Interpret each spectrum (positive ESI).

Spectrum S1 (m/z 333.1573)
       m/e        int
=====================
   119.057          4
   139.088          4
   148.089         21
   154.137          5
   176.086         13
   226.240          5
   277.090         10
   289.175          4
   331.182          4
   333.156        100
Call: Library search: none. No formula scored well. Observed at 4.3 min.

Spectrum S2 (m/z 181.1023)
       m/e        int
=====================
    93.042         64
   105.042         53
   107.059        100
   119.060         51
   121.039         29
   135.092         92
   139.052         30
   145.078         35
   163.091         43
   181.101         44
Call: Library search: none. No formula scored well. Neutral losses: H2O to 163.091. Observed at 3.9 min.

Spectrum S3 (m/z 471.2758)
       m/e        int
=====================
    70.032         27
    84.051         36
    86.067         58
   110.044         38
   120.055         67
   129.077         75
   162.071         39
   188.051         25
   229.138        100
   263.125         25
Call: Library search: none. No formula scored well. By mass alone: 120.055 C6H6N3+. Observed at 3.3 min.

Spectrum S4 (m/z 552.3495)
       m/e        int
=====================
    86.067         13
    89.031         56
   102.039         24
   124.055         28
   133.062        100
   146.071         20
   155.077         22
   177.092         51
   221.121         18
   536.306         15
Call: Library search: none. No formula scored well. By mass alone: 146.071 C8H8N3+. Observed at 3.6 min.

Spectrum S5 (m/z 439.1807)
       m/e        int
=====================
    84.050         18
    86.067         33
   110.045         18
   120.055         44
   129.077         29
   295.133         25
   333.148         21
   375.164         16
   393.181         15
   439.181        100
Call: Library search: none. No formula scored well. Neutral losses: CH2O2 + H2O to 375.164. By mass alone: 120.055 C6H6N3+. Observed at 3.4 min.

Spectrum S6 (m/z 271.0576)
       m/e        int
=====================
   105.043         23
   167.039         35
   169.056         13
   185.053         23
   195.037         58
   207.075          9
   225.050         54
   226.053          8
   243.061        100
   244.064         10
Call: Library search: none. Candidate ion formulas, none certain: C10H11N2O7+ (57% of fragment height). Top candidate: [M+H]+ of C10H10N2O7. Under C10H11N2O7+: assigned ions: 243.061 C9H11N2O6+, 225.050 C9H9N2O5+. Neutral losses: CO to 243.061. Observed at 3.6 min.

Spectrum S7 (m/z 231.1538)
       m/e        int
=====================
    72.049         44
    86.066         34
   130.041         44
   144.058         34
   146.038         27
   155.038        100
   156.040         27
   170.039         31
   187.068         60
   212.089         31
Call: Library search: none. No formula scored well. Observed at 2.8 min.

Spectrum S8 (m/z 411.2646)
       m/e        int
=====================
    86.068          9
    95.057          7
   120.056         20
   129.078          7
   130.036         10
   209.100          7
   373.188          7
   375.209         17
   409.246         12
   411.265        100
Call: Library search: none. No formula scored well. Observed at 4.3 min.

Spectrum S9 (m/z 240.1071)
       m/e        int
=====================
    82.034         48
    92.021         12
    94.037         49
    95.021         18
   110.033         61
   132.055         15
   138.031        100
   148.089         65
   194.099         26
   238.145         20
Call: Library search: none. No formula scored well. By mass alone: 132.055 C7H6N3+. Observed at 3.3 min.

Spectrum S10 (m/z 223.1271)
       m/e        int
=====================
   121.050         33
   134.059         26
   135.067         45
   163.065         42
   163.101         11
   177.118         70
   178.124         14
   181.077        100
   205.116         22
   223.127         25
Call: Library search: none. No formula scored well. Neutral losses: H2O to 205.116. Observed at 3.6 min.

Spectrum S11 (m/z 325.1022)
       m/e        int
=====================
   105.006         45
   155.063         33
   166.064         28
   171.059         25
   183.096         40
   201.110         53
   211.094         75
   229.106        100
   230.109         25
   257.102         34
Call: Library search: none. No formula scored well. Observed at 4.0 min.

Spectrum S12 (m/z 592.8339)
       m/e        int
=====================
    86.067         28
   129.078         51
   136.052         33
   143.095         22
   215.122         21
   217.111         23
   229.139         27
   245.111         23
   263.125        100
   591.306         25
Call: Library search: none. No formula scored well. Observed at 2.8 min.

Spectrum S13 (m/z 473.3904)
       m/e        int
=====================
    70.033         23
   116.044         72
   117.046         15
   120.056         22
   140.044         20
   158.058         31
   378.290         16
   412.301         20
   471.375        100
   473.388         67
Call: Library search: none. No formula scored well. Observed at 4.3 min.

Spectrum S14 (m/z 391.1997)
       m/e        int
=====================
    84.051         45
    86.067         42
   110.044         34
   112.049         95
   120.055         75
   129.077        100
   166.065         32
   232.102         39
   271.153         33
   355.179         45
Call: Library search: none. No formula scored well. Neutral losses: 2 H2O to 355.179. By mass alone: 120.055 C6H6N3+. Observed at 2.7 min.

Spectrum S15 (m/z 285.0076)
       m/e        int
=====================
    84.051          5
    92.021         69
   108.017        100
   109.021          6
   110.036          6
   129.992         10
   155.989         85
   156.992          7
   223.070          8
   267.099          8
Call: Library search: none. Candidate ion formulas, none certain: C11H7ClFN2O4+ (59% of fragment height). Observed at 2.8 min.

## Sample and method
MS platform: impact HD
Run details: method: C18 reversed phase, positive ESI, Q-TOF (impact HD); extract: 50% methanol in water; medium: ISP2 agar; run type: medium control
Project: Amycolatopsis sp AA4 - small dataset
MassIVE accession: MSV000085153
